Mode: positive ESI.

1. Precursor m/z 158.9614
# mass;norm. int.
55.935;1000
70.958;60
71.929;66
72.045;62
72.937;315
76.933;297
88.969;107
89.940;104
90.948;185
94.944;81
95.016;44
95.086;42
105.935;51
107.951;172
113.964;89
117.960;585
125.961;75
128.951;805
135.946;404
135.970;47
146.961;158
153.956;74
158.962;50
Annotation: Reads as inorganic or metal-containing ion. RT 137 s.

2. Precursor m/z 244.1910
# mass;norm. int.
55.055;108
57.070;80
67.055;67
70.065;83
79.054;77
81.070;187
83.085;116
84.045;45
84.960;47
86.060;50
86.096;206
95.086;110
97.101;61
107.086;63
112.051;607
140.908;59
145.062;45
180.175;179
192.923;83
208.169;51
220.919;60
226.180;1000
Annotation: C13H26NO3+; most likely C13H25NO3 as [M+H]+. No structure assigned. RT 137 s.
Peak formulas, by exact mass: 55.055 = C4H7+ | 57.070 = C4H9+ | 67.055 = C5H7+ | 70.065 = C4H8N+ | 79.054 = C6H7+ | 81.070 = C6H9+ | 83.085 = C6H11+ | 84.045 = C4H6NO+ | 86.060 = C4H8NO+ | 86.096 = C5H12N+ | 95.086 = C7H11+ | 97.101 = C7H13+ | 107.086 = C8H11+ | 180.175 = C12H22N+ (loss of CH2O2 + H2O) | 208.169 = C13H22NO+ (loss of 2 H2O) | 226.180 = C13H24NO2+ (loss of H2O)

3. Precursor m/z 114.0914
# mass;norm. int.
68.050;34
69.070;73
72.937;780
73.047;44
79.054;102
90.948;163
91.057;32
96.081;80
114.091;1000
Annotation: Best ion formula, uncertain: C6H12NO+. May be an in-source fragment. RT 138 s.

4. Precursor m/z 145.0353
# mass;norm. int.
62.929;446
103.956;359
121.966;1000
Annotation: Reads as inorganic or metal-containing ion. RT 138 s.

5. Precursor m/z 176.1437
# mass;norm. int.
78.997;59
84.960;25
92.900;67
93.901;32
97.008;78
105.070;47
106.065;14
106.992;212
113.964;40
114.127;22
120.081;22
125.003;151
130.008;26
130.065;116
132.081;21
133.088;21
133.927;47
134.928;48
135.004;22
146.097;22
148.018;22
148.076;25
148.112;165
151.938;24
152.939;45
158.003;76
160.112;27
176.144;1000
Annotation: Best ion formula, uncertain: C12H18N+. The call may need more than this one scan. RT 139 s.

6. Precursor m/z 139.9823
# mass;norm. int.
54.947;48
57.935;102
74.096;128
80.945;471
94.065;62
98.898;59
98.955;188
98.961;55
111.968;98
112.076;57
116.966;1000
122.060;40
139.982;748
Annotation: Reads as inorganic or metal-containing ion. RT 140 s.

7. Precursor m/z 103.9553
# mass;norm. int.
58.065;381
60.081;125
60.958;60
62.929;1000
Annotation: Formula: undetermined. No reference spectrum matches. RT 140 s.

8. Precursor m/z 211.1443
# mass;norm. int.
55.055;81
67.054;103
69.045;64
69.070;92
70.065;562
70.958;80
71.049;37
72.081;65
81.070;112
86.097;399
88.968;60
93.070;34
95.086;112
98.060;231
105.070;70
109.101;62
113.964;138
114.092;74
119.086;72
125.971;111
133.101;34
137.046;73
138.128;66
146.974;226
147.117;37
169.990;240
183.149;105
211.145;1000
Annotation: Likely Cyclo(proline-leucine), CC(C)CC1NC(=O)C2CCCN2C1=O or a close isomer (C11H18N2O2, [M+H]+). RT 141 s.
Peak formulas, by exact mass: 55.055 = C4H7+ | 67.054 = C5H7+ | 69.045 = C3H5N2+ | 69.070 = C5H9+ | 70.065 = C4H8N+ | 71.049 = C4H7O+ | 72.081 = C4H10N+ | 81.070 = C6H9+ | 86.097 = C5H12N+ | 93.070 = C7H9+ | 95.086 = C7H11+ | 98.060 = C5H8NO+ | 105.070 = C8H9+ | 109.101 = C8H13+ | 114.092 = C6H12NO+ (loss of C5H7NO) | 119.086 = C9H11+ (loss of C2H8N2O2) | 133.101 = C10H13+ (loss of CH6N2O2) | 138.128 = C9H16N+ (loss of C2H3NO2) | 183.149 = C10H19N2O+ (loss of CO) | 211.145 = precursor
Ranked candidates for C11H18N2O2 [M+H]+: Cyclo(proline-leucine), CC(C)CC1NC(=O)C2CCCN2C1=O 0.34 | other 0.66

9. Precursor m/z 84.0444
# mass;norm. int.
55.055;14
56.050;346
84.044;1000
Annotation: C4H6NO+; most likely C4H5NO as [M+H]+. No structure assigned. RT 142 s.
Peak formulas, by exact mass: 56.050 = C3H6N+ (loss of CO) | 84.044 = precursor

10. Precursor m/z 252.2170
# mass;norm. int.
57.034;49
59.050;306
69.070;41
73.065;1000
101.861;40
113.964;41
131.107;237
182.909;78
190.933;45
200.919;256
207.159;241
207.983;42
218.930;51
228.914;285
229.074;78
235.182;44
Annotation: C12H30NO4+; most likely C12H26O4 as [M+NH4]+. No structure assigned. Class: Organooxygen compounds. RT 144 s.
Peak formulas, by exact mass: 57.034 = C3H5O+ | 59.050 = C3H7O+ | 69.070 = C5H9+ | 73.065 = C4H9O+ | 131.107 = C7H15O2+ | 207.159 = C10H23O4+ (loss of C2H7N)
Ranked candidates for C12H26O4 [M+NH4]+: 2-[2-(2-ethoxypropoxy)propoxy]-1-methoxypropane, CCOC(C)COC(C)COC(C)COC 0.38 | 1-ethoxy-2-[2-(2-methoxypropoxy)propoxy]propane, CCOCC(C)OCC(C)OCC(C)OC 0.17 | other 0.45

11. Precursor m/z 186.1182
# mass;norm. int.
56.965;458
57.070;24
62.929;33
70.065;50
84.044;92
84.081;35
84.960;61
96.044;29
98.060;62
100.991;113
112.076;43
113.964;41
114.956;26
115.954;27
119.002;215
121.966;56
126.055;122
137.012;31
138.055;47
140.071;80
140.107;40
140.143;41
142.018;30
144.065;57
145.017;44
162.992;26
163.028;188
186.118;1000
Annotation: Small ions: 140.143 C9H18N+. Formula: undetermined. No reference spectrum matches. RT 145 s.

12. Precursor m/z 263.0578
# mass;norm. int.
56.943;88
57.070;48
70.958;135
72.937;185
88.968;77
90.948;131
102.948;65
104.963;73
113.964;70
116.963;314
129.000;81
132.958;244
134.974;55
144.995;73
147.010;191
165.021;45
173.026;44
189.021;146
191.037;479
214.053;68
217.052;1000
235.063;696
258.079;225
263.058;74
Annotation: Reads as iron adduct ion (FeC9H19O5+). RT 145 s.

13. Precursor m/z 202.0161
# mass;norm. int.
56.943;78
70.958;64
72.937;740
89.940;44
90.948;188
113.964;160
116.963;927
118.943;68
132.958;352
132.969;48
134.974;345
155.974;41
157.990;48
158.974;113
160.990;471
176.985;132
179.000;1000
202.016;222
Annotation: Reads as inorganic or metal-containing ion. RT 146 s.

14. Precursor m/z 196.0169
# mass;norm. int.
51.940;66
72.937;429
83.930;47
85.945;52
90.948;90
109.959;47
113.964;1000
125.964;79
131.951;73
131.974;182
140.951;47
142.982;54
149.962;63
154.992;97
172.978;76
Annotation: Reads as inorganic or metal-containing ion. RT 147 s.

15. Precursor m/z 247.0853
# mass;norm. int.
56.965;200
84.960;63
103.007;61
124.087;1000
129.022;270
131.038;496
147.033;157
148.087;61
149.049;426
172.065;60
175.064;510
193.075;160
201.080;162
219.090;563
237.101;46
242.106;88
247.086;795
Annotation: Reads as calcium adduct ion (CaC9H19O5+). RT 147 s.

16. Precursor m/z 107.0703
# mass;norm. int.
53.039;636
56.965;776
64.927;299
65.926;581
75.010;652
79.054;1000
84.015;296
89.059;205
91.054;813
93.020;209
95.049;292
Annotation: Ion formula C4H11O3+; adduct and structure open. This scan alone may not settle the call. RT 147 s.

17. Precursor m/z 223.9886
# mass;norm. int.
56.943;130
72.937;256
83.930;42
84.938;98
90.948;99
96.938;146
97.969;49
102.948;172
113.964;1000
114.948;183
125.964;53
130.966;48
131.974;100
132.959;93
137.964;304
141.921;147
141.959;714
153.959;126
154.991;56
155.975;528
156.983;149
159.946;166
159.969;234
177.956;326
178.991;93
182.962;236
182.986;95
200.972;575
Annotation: Reads as inorganic or metal-containing ion. RT 148 s.

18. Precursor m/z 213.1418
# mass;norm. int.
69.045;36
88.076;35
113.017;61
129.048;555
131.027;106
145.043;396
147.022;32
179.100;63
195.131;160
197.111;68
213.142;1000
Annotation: Precursor loses H2O to 195.131. Small ions: 69.045 C3H5N2+. Formula: undetermined. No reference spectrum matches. RT 148 s.

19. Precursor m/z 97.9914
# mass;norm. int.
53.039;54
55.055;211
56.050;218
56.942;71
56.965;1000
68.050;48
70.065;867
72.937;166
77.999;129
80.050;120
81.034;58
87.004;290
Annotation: Reads as magnesium adduct ion (MgC2H4NS+). This scan alone may not settle the call. RT 149 s.

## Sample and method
Instrument: Q Exactive
Study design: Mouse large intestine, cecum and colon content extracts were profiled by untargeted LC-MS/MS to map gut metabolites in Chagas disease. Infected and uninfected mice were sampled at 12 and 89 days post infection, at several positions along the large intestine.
Run type: blank
Method: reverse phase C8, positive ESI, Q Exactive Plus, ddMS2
Data set: Mice GIMap Large-Intestine Positive
